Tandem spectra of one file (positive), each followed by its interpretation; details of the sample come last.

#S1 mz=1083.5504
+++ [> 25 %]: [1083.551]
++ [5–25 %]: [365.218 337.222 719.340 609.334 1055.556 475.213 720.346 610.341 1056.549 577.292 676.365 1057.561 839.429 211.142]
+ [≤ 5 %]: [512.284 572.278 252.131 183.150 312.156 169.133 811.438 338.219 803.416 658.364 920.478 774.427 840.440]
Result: Precursor loses HCN to 1056.549, CO to 1055.556. Retention 5.8 min.

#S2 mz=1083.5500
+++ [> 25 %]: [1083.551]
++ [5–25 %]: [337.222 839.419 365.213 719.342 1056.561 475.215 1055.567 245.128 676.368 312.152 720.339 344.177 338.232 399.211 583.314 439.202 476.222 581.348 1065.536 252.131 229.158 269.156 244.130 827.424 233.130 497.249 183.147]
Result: Precursor loses H2O to 1065.536, CO to 1055.567. Retention 5.9 min.

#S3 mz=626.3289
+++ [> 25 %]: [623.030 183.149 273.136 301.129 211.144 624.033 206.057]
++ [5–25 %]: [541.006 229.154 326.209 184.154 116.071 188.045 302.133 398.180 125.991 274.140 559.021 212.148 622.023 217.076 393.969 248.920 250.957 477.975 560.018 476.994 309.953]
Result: Likely formula C31H43N7O7 ([M+H]+, ion C31H44N7O7+). Confidence 0.93. Retention 6.1 min.
Annotated peaks: m/z 229.154 C11H21N2O3+; m/z 217.076 C15H9N2+; m/z 206.057 C9H8N3O3+; m/z 116.071 C5H10NO2+

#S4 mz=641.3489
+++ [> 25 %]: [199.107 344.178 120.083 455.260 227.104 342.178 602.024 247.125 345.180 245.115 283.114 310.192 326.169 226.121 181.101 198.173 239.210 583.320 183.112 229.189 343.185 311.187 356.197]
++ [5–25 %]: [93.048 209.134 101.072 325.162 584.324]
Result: Fragments with one fitting formula: 101.072 C4H9N2O+. Retention 6.3 min.

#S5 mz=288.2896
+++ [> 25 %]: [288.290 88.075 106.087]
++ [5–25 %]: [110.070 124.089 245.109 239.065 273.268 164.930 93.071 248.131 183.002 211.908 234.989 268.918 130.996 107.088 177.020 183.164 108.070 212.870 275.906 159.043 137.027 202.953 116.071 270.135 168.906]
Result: Ion formula probably C17H38NO2+. Retention 6.6 min.

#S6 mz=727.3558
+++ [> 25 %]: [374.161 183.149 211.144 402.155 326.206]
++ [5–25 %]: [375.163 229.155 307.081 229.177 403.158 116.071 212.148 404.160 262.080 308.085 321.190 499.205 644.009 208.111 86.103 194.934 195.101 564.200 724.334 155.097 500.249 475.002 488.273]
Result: Fragments with one fitting formula: 116.071 C5H10NO2+. Retention 6.7 min.

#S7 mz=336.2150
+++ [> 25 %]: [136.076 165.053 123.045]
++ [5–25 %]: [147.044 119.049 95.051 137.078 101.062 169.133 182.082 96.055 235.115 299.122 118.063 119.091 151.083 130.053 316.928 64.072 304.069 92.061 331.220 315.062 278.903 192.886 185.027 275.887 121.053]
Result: Likely C10:0 N-Acyl Tyrosine, CCCCCCCCCC(=O)NC(Cc1ccc(O)cc1)C(=O)O or a close isomer (C19H29NO4, [M+H]+). Likely class: Carboxylic acids and derivatives. Confidence 0.75. Retention 6.8 min.
Annotated peaks: m/z 182.082 C9H12NO3+; m/z 147.044 C9H7O2+; m/z 136.076 C8H10NO+; m/z 123.045 C7H7O2+; m/z 119.049 C8H7O+; m/z 101.062 C5H9O2+; m/z 95.051 C6H7O+
Candidates for C19H29NO4 [M+H]+, with the chance of each: C10:0 N-Acyl Tyrosine, CCCCCCCCCC(=O)NC(Cc1ccc(O)cc1)C(=O)O (0.33); none of these (0.67)

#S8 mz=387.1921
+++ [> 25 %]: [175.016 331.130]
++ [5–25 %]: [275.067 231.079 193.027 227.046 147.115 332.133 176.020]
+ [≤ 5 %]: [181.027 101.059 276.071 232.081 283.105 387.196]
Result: Ion formula probably C19H32O6P+. Confidence 0.66. Retention 6.9 min.
Annotated peaks: m/z 387.196 precursor; m/z 331.130 C15H24O6P+; m/z 275.067 C11H16O6P+; m/z 231.079 C10H16O4P+; m/z 227.046 C10H12O4P+; m/z 175.016 C6H8O4P+
Candidates for C19H31O6P [M+H]+, with the chance of each: CC(C)(C)c1ccc(OP2(=O)OCC(CO)(CO)CO2)c(C(C)(C)C)c1 (in silico) (0.18); none of these (0.82)

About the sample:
Mass spectrometer: maxis
Preparation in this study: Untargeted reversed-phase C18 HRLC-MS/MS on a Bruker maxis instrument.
Study design: Untargeted metabolomics of two growth media, cation-adjusted Mueller-Hinton broth and RPMI, each with or without Staphylococcus aureus. The design compares culture against medium-only controls in each medium.
Run type: medium control
Medium: CA-MHB
Study: UCSD U01 iARM Preliminary Metabolomics Untargeted RP-C18
Accession: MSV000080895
